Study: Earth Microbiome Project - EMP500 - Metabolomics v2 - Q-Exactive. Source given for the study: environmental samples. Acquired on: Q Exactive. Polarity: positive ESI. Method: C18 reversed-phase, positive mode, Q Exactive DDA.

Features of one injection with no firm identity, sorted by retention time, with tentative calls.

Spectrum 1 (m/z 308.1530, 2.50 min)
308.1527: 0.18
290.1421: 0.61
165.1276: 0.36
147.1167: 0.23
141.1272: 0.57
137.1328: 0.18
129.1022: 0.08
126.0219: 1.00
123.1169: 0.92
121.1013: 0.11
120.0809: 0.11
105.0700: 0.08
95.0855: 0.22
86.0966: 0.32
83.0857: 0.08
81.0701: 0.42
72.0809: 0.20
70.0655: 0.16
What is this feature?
Tentatively the lipid FA 11:1;O amide of taurine (C13H25NO5S, [M+H]+). Estimated probability 0.52.
Fragment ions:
- 308.1527: C13H26NO5S+ (precursor)
- 290.1421: C13H24NO4S+
- 165.1276: C11H17O+
- 147.1167: C11H15+
- 141.1272: C9H17O+
- 137.1328: C10H17+
- 126.0219: C2H8NO3S+
- 123.1169: C9H15+
- 121.1013: C9H13+
- 120.0809: C8H10N+
- 105.0700: C8H9+
- 95.0855: C7H11+
- 86.0966: C5H12N+
- 83.0857: C6H11+
- 81.0701: C6H9+
- 72.0809: C4H10N+
- 70.0655: C4H8N+

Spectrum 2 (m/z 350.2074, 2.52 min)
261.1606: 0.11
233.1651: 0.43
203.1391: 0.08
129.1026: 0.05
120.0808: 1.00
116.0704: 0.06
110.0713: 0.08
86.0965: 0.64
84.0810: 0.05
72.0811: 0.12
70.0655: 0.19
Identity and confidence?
Tentatively Phe-Ile-Ala, CCC(C)C(NC(=O)C(N)Cc1ccccc1)C(=O)NC(C)C(=O)O or a related isomer (C18H27N3O4, [M+H]+). Estimated probability 0.52.
Fragment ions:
- 261.1606: C15H21N2O2+
- 233.1651: C14H21N2O+
- 203.1391: C9H19N2O3+
- 129.1026: C6H13N2O+
- 120.0808: C8H10N+
- 116.0704: C5H10NO2+
- 110.0713: C5H8N3+
- 86.0965: C5H12N+
- 84.0810: C5H10N+
- 72.0811: C4H10N+
- 70.0655: C4H8N+
Possible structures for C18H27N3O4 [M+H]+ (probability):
- Phe-Ile-Ala, CCC(C)C(NC(=O)C(N)Cc1ccccc1)C(=O)NC(C)C(=O)O: 6%
- Leu-Phe-Ala, CC(C)CC(N)C(=O)NC(Cc1ccccc1)C(=O)NC(C)C(=O)O: 6%
- Ile-Phe-Ala, CCC(C)C(N)C(=O)NC(Cc1ccccc1)C(=O)NC(C)C(=O)O: 4%
- Phe-Ala-Ile, CCC(C)C(NC(=O)C(C)NC(=O)C(N)Cc1ccccc1)C(=O)O: 3%
- other: 81%

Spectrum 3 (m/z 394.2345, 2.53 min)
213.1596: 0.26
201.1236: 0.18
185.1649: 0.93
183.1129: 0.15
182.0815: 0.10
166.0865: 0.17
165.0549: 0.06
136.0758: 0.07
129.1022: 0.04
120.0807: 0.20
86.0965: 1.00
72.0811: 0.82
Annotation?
Tentatively Leu-Val-Tyr, CC(C)CC(N)C(=O)NC(C(=O)NC(Cc1ccc(O)cc1)C(=O)O)C(C)C or a related isomer (C20H31N3O5, [M+H]+). Estimated probability 0.52.
Fragment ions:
- 213.1596: C11H21N2O2+
- 201.1236: C9H17N2O3+
- 185.1649: C10H21N2O+
- 183.1129: C9H15N2O2+
- 182.0815: C9H12NO3+
- 166.0865: C9H12NO2+
- 165.0549: C9H9O3+
- 136.0758: C8H10NO+
- 129.1022: C6H13N2O+
- 120.0807: C8H10N+
- 86.0965: C5H12N+
- 72.0811: C4H10N+
Possible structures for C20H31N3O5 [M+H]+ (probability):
- Leu-Val-Tyr, CC(C)CC(N)C(=O)NC(C(=O)NC(Cc1ccc(O)cc1)C(=O)O)C(C)C: 41%
- Ile-Val-Tyr, CCC(C)C(N)C(=O)NC(C(=O)NC(Cc1ccc(O)cc1)C(=O)O)C(C)C: 12%
- other: 47%

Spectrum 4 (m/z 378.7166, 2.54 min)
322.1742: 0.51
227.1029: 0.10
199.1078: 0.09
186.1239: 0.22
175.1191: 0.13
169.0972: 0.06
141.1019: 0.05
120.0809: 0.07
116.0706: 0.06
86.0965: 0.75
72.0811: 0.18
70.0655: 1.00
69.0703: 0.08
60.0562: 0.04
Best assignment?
By mass alone: 169.0972 C8H13N2O2+, 120.0809 C8H10N+, 116.0706 C5H10NO2+, 86.0965 C5H12N+, 72.0811 C4H10N+, 70.0655 C4H8N+, 69.0703 C5H9+. Often a marker: 86.0965 (leucine or isoleucine immonium), 70.0655 (proline immonium); isomers are possible.

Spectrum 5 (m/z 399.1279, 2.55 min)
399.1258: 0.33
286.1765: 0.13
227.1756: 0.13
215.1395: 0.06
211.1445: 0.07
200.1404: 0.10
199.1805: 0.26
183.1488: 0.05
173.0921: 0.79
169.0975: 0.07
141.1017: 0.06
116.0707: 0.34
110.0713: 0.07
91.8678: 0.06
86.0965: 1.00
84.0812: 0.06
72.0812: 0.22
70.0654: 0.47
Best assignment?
Tentatively Riboflavin, Cc1cc2nc3c(=O)[nH]c(=O)nc-3n(CC(O)C(O)C(O)CO)c2cc1C (C17H20N4O6, [M+Na]+). Another ion of the same compound would help confirm this. Estimated probability 0.69.
Fragment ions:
- 399.1258: C17H20N4NaO6+ (precursor)
- 173.0921: C7H13N2O3+
- 169.0975: C8H13N2O2+
- 141.1017: C7H13N2O+
- 116.0707: C5H10NO2+
- 110.0713: C5H8N3+
- 86.0965: C5H12N+
- 84.0812: C5H10N+
- 72.0812: C4H10N+
- 70.0654: C4H8N+

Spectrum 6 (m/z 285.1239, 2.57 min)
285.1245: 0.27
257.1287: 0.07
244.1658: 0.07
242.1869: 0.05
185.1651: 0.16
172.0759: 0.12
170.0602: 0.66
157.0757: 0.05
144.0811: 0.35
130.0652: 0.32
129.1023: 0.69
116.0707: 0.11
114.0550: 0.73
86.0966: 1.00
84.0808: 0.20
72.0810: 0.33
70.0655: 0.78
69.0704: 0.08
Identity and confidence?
The ion is C16H17N2O3+. Estimated probability 0.97.
Fragment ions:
- 285.1245: C16H17N2O3+ (precursor)
- 257.1287: C15H17N2O2+
- 172.0759: C11H10NO+
- 170.0602: C11H8NO+
- 157.0757: C10H9N2+
- 144.0811: C10H10N+
- 130.0652: C9H8N+
- 116.0707: C5H10NO2+
- 114.0550: C5H8NO2+
- 84.0808: C5H10N+
- 72.0810: C4H10N+
- 70.0655: C4H8N+
- 69.0704: C5H9+

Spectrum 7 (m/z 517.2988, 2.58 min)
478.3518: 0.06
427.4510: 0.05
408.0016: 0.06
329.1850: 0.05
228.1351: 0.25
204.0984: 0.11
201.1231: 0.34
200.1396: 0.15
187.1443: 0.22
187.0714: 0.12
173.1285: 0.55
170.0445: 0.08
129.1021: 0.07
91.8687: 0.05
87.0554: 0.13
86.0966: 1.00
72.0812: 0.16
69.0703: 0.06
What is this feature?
By mass alone: 173.1285 C8H17N2O2+, 129.1021 C6H13N2O+, 87.0554 C3H7N2O+, 86.0966 C5H12N+, 72.0812 C4H10N+, 69.0703 C5H9+. Often a marker: 86.0966 (leucine or isoleucine immonium); isomers are possible.

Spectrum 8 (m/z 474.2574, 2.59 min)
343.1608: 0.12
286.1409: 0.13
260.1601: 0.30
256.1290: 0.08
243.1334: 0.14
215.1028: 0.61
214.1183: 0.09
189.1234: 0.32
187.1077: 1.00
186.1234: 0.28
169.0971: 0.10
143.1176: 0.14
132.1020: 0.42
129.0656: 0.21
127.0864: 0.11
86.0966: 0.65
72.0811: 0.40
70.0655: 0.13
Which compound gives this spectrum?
By mass alone: 169.0971 C8H13N2O2+, 132.1020 C6H14NO2+, 129.0656 C5H9N2O2+, 86.0966 C5H12N+, 72.0811 C4H10N+, 70.0655 C4H8N+. Often a marker: 86.0966 (leucine or isoleucine immonium); isomers are possible.

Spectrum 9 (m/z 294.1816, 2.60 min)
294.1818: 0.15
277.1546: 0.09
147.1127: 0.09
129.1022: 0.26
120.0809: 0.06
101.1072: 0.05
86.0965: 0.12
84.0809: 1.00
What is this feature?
Tentatively Lysylphenylalanine, NCCCCC(N)C(=O)NC(Cc1ccccc1)C(=O)O or a related isomer (C15H23N3O3, [M+H]+). Estimated probability 0.53.
Fragment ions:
- 294.1818: C15H24N3O3+ (precursor)
- 277.1546: C15H21N2O3+
- 147.1127: C6H15N2O2+
- 129.1022: C6H13N2O+
- 120.0809: C8H10N+
- 101.1072: C5H13N2+
- 86.0965: C5H12N+
- 84.0809: C5H10N+
Possible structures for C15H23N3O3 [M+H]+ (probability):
- Lysylphenylalanine, NCCCCC(N)C(=O)NC(Cc1ccccc1)C(=O)O: 46%
- phenylalanyllysine, NCCCCC(NC(=O)C(N)Cc1ccccc1)C(=O)O: 6%
- other: 48%

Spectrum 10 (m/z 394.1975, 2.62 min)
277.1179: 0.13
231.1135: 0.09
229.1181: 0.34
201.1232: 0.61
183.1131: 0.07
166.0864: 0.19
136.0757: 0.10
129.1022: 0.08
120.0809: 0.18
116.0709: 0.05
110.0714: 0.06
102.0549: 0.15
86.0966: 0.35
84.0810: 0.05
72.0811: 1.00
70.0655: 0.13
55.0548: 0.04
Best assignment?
Tentatively Val-Glu-Phe, CC(C)C(N)C(=O)NC(CCC(=O)O)C(=O)NC(Cc1ccccc1)C(=O)O or a related isomer (C19H27N3O6, [M+H]+). Estimated probability 0.70.
Fragment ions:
- 277.1179: C14H17N2O4+
- 231.1135: C13H15N2O2+
- 229.1181: C10H17N2O4+
- 201.1232: C9H17N2O3+
- 183.1131: C9H15N2O2+
- 166.0864: C9H12NO2+
- 136.0757: C8H10NO+
- 129.1022: C6H13N2O+
- 120.0809: C8H10N+
- 116.0709: C5H10NO2+
- 110.0714: C5H8N3+
- 102.0549: C4H8NO2+
- 86.0966: C5H12N+
- 84.0810: C5H10N+
- 72.0811: C4H10N+
- 70.0655: C4H8N+
- 55.0548: C4H7+
Possible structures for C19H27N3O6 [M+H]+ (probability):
- Val-Glu-Phe, CC(C)C(N)C(=O)NC(CCC(=O)O)C(=O)NC(Cc1ccccc1)C(=O)O: 70%
- other: 30%

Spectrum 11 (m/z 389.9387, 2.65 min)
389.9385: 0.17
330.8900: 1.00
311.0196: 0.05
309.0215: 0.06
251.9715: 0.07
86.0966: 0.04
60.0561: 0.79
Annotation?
Tentative composition C11H12Br2N5O+. The selected precursor is its M+2 isotope peak.

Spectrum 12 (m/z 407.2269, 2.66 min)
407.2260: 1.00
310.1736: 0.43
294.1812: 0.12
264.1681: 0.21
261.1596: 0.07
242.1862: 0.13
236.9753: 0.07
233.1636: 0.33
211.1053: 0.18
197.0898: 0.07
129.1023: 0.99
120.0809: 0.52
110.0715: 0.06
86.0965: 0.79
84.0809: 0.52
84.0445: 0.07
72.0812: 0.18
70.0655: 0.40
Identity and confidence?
By mass alone: 129.1023 C6H13N2O+, 120.0809 C8H10N+, 86.0965 C5H12N+, 84.0809 C5H10N+, 84.0445 C4H6NO+, 72.0812 C4H10N+, 70.0655 C4H8N+. Often a marker: 120.0809 (phenylalanine immonium), 86.0965 (leucine or isoleucine immonium), 84.0809 (lysine or pipecolate immonium); isomers are possible.

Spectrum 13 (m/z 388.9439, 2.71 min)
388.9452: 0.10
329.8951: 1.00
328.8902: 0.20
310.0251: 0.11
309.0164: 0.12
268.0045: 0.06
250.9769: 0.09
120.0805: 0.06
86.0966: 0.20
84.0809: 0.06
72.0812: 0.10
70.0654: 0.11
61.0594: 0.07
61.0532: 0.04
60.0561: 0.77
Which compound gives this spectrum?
The ion is C11H12Br2N5O+. The selected precursor is its M+1 isotope peak.

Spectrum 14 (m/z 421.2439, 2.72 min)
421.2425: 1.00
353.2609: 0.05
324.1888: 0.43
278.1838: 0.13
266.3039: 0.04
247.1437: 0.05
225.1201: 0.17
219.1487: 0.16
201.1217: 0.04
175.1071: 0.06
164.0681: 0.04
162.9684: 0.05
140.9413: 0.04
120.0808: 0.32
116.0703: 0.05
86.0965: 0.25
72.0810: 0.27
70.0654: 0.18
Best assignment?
Tentative composition C21H33N4O5+. This scan alone may not settle the call. Estimated probability 0.76.
Fragment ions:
- 421.2425: C21H33N4O5+ (precursor)
- 247.1437: C14H19N2O2+
- 225.1201: C6H17N4O5+
- 219.1487: C13H19N2O+
- 175.1071: C7H15N2O3+
- 120.0808: C8H10N+
- 116.0703: C5H10NO2+
- 86.0965: C5H12N+
- 72.0810: C4H10N+
- 70.0654: C4H8N+

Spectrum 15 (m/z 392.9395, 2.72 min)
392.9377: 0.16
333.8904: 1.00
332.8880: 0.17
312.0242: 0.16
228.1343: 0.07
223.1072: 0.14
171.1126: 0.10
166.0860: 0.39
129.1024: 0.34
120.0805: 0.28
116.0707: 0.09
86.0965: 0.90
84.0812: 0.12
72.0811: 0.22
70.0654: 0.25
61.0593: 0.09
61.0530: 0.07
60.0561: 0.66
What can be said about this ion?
By mass alone: 129.1024 C6H13N2O+, 120.0805 C8H10N+, 116.0707 C5H10NO2+, 86.0965 C5H12N+, 84.0812 C5H10N+, 72.0811 C4H10N+, 70.0654 C4H8N+. Often a marker: 120.0805 (phenylalanine immonium), 86.0965 (leucine or isoleucine immonium), 70.0654 (proline immonium); isomers are possible.

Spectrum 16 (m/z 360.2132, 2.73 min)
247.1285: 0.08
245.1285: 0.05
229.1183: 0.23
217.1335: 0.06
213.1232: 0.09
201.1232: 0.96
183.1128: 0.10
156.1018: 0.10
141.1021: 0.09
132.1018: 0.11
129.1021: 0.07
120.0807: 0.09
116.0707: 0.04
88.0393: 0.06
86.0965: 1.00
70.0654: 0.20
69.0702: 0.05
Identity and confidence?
Tentatively Leu-Asp-Ile, CCC(C)C(NC(=O)C(CC(=O)O)NC(=O)C(N)CC(C)C)C(=O)O or a related isomer (C16H29N3O6, [M+H]+). Estimated probability 0.51.
Fragment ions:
- 247.1285: C10H19N2O5+
- 245.1285: C14H17N2O2+
- 229.1183: C10H17N2O4+
- 217.1335: C13H17N2O+
- 213.1232: C10H17N2O3+
- 201.1232: C9H17N2O3+
- 183.1128: C9H15N2O2+
- 156.1018: C8H14NO2+
- 141.1021: C7H13N2O+
- 132.1018: C6H14NO2+
- 129.1021: C6H13N2O+
- 120.0807: C8H10N+
- 116.0707: C5H10NO2+
- 88.0393: C3H6NO2+
- 86.0965: C5H12N+
- 70.0654: C4H8N+
- 69.0702: C5H9+
Possible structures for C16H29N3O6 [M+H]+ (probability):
- Ile-Asp-Ile, CCC(C)C(N)C(=O)NC(CC(=O)O)C(=O)NC(C(=O)O)C(C)CC: 13%
- Leu-Asp-Ile, CCC(C)C(NC(=O)C(CC(=O)O)NC(=O)C(N)CC(C)C)C(=O)O: 8%
- Ile-Asp-Leu, CCC(C)C(N)C(=O)NC(CC(=O)O)C(=O)NC(CC(C)C)C(=O)O: 6%
- Leu-Asp-Leu, CC(C)CC(N)C(=O)NC(CC(=O)O)C(=O)NC(CC(C)C)C(=O)O: 6%
- other: 67%

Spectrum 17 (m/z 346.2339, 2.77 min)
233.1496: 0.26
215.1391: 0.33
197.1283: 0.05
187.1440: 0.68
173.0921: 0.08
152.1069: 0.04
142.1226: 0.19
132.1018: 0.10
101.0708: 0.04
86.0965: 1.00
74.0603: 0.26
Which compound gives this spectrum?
Tentatively Thr-Leu-Ile, CCC(C)C(NC(=O)C(CC(C)C)NC(=O)C(N)C(C)O)C(=O)O or a related isomer (C16H31N3O5, [M+H]+). Estimated probability 0.52.
Fragment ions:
- 233.1496: C10H21N2O4+
- 215.1391: C10H19N2O3+
- 197.1283: C10H17N2O2+
- 187.1440: C9H19N2O2+
- 173.0921: C7H13N2O3+
- 152.1069: C9H14NO+
- 142.1226: C8H16NO+
- 132.1018: C6H14NO2+
- 101.0708: C4H9N2O+
- 86.0965: C5H12N+
- 74.0603: C3H8NO+
Possible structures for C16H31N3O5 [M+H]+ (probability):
- Thr-Ile-Ile, CCC(C)C(NC(=O)C(NC(=O)C(N)C(C)O)C(C)CC)C(=O)O: 13%
- Thr-Ile-Leu, CCC(C)C(NC(=O)C(N)C(C)O)C(=O)NC(CC(C)C)C(=O)O: 7%
- Thr-Leu-Ile, CCC(C)C(NC(=O)C(CC(C)C)NC(=O)C(N)C(C)O)C(=O)O: 5%
- other: 75%

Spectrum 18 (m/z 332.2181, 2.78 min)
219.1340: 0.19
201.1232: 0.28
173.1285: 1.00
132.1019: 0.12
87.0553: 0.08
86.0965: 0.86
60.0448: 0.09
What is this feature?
Tentatively Leu-Ser-Ile, CCC(C)C(NC(=O)C(CO)NC(=O)C(N)CC(C)C)C(=O)O or a related isomer (C15H29N3O5, [M+H]+). Estimated probability 0.51.
Fragment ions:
- 219.1340: C9H19N2O4+
- 201.1232: C9H17N2O3+
- 173.1285: C8H17N2O2+
- 132.1019: C6H14NO2+
- 87.0553: C3H7N2O+
- 86.0965: C5H12N+
- 60.0448: C2H6NO+
Possible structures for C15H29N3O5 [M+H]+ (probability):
- Ile-Ser-Ile, CCC(C)C(N)C(=O)NC(CO)C(=O)NC(C(=O)O)C(C)CC: 11%
- Leu-Ser-Leu, CC(C)CC(N)C(=O)NC(CO)C(=O)NC(CC(C)C)C(=O)O: 6%
- Ile-Ser-Leu, CCC(C)C(N)C(=O)NC(CO)C(=O)NC(CC(C)C)C(=O)O: 4%
- Leu-Ser-Ile, CCC(C)C(NC(=O)C(CO)NC(=O)C(N)CC(C)C)C(=O)O: 4%
- other: 75%

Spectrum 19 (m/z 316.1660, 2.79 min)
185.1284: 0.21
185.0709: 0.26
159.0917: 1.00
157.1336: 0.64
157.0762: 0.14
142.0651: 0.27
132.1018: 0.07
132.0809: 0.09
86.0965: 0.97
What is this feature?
Tentative composition C17H22N3O3+. Estimated probability 0.72.
Fragment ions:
- 185.1284: C9H17N2O2+
- 185.0709: C11H9N2O+
- 159.0917: C10H11N2+
- 157.1336: C8H17N2O+
- 157.0762: C10H9N2+
- 142.0651: C10H8N+
- 132.1018: C6H14NO2+
- 132.0809: C9H10N+
- 86.0965: C5H12N+

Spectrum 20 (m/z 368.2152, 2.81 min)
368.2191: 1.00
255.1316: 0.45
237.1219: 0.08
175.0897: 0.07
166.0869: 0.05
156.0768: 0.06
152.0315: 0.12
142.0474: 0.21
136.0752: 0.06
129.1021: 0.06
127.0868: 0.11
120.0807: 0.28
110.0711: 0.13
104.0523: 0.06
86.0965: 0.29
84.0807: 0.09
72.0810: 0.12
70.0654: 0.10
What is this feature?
By mass alone: 166.0869 C9H12NO2+, 156.0768 C6H10N3O2+, 129.1021 C6H13N2O+, 127.0868 C6H11N2O+, 120.0807 C8H10N+, 110.0711 C5H8N3+, 86.0965 C5H12N+, 84.0807 C5H10N+, 72.0810 C4H10N+, 70.0654 C4H8N+. Often a marker: 120.0807 (phenylalanine immonium), 110.0711 (histidine immonium), 86.0965 (leucine or isoleucine immonium); isomers are possible.

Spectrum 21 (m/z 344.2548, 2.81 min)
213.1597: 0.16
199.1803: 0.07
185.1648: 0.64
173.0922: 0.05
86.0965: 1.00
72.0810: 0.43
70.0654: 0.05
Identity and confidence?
Tentatively Val-Leu-Ile, CCC(C)C(NC(=O)C(CC(C)C)NC(=O)C(N)C(C)C)C(=O)O or a related isomer (C17H33N3O4, [M+H]+). Estimated probability 0.52.
Fragment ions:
- 213.1597: C11H21N2O2+
- 199.1803: C11H23N2O+
- 185.1648: C10H21N2O+
- 173.0922: C7H13N2O3+
- 86.0965: C5H12N+
- 72.0810: C4H10N+
- 70.0654: C4H8N+
Possible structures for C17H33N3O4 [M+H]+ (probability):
- Val-Ile-Ile, CCC(C)C(NC(=O)C(NC(=O)C(N)C(C)C)C(C)CC)C(=O)O: 6%
- Val-Ile-Leu, CCC(C)C(NC(=O)C(N)C(C)C)C(=O)NC(CC(C)C)C(=O)O: 4%
- Val-Leu-Ile, CCC(C)C(NC(=O)C(CC(C)C)NC(=O)C(N)C(C)C)C(=O)O: 3%
- other: 87%

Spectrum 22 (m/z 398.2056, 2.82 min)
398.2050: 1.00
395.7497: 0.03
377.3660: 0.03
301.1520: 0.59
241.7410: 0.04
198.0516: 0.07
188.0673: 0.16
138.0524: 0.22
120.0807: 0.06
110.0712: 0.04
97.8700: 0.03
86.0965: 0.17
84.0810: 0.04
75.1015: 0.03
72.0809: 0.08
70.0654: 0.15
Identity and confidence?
Tentatively Phe-Leu-Pro, CC(C)CC(NC(=O)C(N)Cc1ccccc1)C(=O)N1CCCC1C(=O)O or a related isomer (C20H29N3O4, [M+Na]+). Estimated probability 0.50.
Fragment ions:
- 398.2050: C20H29N3NaO4+ (precursor)
- 301.1520: C15H22N2NaO3+
- 138.0524: C5H9NNaO2+
- 120.0807: C8H10N+
- 110.0712: C5H8N3+
- 86.0965: C5H12N+
- 84.0810: C5H10N+
- 72.0809: C4H10N+
- 70.0654: C4H8N+
Possible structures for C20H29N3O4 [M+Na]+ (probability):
- Phe-Ile-Pro, CCC(C)C(NC(=O)C(N)Cc1ccccc1)C(=O)N1CCCC1C(=O)O: 10%
- Phe-Leu-Pro, CC(C)CC(NC(=O)C(N)Cc1ccccc1)C(=O)N1CCCC1C(=O)O: 10%
- other: 80%

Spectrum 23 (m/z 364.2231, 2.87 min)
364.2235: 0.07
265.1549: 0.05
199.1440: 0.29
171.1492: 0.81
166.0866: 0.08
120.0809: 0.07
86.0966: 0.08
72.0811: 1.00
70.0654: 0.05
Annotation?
Likely Val-Val-Phe, CC(C)C(N)C(=O)NC(C(=O)NC(Cc1ccccc1)C(=O)O)C(C)C or a close isomer (C19H29N3O4, [M+H]+). Class: Polypeptides. Estimated probability 0.76.
Fragment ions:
- 364.2235: C19H30N3O4+ (precursor)
- 265.1549: C14H21N2O3+
- 199.1440: C10H19N2O2+
- 171.1492: C9H19N2O+
- 166.0866: C9H12NO2+
- 120.0809: C8H10N+
- 86.0966: C5H12N+
- 72.0811: C4H10N+
- 70.0654: C4H8N+
Possible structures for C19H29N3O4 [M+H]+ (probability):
- Val-Val-Phe, CC(C)C(N)C(=O)NC(C(=O)NC(Cc1ccccc1)C(=O)O)C(C)C: 76%
- other: 24%

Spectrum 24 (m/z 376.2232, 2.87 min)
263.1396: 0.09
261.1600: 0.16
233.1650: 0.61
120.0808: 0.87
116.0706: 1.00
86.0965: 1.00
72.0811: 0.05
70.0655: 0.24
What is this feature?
Tentatively Leu-Phe-Pro, CC(C)CC(N)C(=O)NC(Cc1ccccc1)C(=O)N1CCCC1C(=O)O or a related isomer (C20H29N3O4, [M+H]+). Class: Carboxylic acids and derivatives. Estimated probability 0.52.
Fragment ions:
- 263.1396: C14H19N2O3+
- 261.1600: C15H21N2O2+
- 233.1650: C14H21N2O+
- 120.0808: C8H10N+
- 116.0706: C5H10NO2+
- 86.0965: C5H12N+
- 72.0811: C4H10N+
- 70.0655: C4H8N+
Possible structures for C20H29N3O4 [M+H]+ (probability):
- Leu-Phe-Pro, CC(C)CC(N)C(=O)NC(Cc1ccccc1)C(=O)N1CCCC1C(=O)O: 24%
- Ile-Phe-Pro, CCC(C)C(N)C(=O)NC(Cc1ccccc1)C(=O)N1CCCC1C(=O)O: 9%
- Phe-Leu-Pro, CC(C)CC(NC(=O)C(N)Cc1ccccc1)C(=O)N1CCCC1C(=O)O: 4%
- Phe-Ile-Pro, CCC(C)C(NC(=O)C(N)Cc1ccccc1)C(=O)N1CCCC1C(=O)O: 4%
- other: 59%

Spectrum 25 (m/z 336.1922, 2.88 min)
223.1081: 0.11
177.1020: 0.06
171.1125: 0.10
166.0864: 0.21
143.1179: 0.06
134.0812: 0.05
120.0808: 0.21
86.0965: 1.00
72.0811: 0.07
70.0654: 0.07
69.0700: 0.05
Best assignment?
Tentatively Ile-Gly-Phe, CCC(C)C(N)C(=O)NCC(=O)NC(Cc1ccccc1)C(=O)O or a related isomer (C17H25N3O4, [M+H]+). Estimated probability 0.60.
Fragment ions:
- 223.1081: C11H15N2O3+
- 177.1020: C10H13N2O+
- 171.1125: C8H15N2O2+
- 166.0864: C9H12NO2+
- 143.1179: C7H15N2O+
- 134.0812: C5H12NO3+
- 120.0808: C8H10N+
- 86.0965: C5H12N+
- 72.0811: C4H10N+
- 70.0654: C4H8N+
- 69.0700: C5H9+
Possible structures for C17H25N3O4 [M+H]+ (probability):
- Ile-Gly-Phe, CCC(C)C(N)C(=O)NCC(=O)NC(Cc1ccccc1)C(=O)O: 60%
- Leu-Gly-Phe, CC(C)CC(N)C(=O)NCC(=O)NC(Cc1ccccc1)C(=O)O: 15%
- other: 25%
